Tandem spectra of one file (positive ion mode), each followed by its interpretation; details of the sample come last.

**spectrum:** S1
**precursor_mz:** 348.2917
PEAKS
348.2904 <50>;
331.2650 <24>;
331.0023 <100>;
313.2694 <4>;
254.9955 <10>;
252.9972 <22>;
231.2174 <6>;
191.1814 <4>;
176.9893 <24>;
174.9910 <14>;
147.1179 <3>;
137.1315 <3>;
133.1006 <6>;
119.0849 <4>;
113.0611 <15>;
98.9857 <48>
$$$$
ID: Losses from the precursor: NH3 to 331.2650. By mass alone: 113.0611 C6H9O2+. No formula scored well. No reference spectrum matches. Retention time: 166 s.

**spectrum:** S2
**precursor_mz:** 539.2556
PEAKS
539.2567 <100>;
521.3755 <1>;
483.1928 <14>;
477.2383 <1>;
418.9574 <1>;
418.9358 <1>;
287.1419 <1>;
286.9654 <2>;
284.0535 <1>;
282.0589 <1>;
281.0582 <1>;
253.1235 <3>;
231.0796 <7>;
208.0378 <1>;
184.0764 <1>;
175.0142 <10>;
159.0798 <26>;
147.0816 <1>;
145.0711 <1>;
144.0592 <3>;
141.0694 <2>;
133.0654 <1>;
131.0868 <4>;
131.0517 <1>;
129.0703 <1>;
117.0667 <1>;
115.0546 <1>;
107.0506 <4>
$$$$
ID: Losses from the precursor: C4H8 to 483.1928. By mass alone: 131.0868 C10H11+. No formula scored well. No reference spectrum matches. Retention time: 172 s.

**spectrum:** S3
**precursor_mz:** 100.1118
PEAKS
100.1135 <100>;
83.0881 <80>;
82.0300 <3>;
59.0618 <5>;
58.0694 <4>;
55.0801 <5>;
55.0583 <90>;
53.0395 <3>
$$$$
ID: The ion is C6H14N+. This scan alone may not settle the call. Retention time: 182 s.

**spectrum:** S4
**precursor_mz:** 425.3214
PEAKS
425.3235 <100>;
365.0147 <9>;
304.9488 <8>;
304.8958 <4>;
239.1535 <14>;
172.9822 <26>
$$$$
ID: Ion formula probably C23H46NaO5+. Another ion of the same compound would help confirm this. Retention time: 207 s.

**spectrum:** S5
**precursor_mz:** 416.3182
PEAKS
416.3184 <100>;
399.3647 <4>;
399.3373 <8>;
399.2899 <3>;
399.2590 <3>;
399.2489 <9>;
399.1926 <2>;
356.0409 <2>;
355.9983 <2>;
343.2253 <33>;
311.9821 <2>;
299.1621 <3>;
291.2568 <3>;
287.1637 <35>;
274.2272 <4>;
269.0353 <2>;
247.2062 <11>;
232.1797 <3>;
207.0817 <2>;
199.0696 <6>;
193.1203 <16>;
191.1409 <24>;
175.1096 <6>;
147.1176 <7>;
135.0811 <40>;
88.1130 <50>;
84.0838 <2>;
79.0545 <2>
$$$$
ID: By mass alone: 147.1176 C11H15+, 135.0811 C9H11O+, 88.1130 C5H14N+. Formula candidates: C26H42NO3+ 0.21. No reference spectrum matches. Retention time: 258 s.

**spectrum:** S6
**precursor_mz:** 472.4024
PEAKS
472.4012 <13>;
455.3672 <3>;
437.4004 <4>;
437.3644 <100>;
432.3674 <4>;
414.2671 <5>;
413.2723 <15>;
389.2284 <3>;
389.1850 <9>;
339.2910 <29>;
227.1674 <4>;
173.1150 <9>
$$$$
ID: Formula candidates: C27H54NO5+ 0.28. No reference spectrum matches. Retention time: 290 s.

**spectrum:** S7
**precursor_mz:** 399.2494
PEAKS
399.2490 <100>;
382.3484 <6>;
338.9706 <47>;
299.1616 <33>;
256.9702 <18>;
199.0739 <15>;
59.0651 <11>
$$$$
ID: The ion is C18H40O7P+. Retention time: 303 s.

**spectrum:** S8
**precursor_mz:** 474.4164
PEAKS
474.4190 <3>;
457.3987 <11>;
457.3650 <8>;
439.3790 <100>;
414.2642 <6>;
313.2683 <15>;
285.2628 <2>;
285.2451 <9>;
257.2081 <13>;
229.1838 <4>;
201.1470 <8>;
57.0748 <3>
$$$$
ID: Losses from the precursor: H2O + NH3 to 439.3790. Formula candidates: C27H56NO5+ 0.37. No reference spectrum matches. Retention time: 319 s.

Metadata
Organism: Homo sapiens
Treatment: vehicle control (untreated)
Material: white adipose tissue
Method: positive ion mode
Title: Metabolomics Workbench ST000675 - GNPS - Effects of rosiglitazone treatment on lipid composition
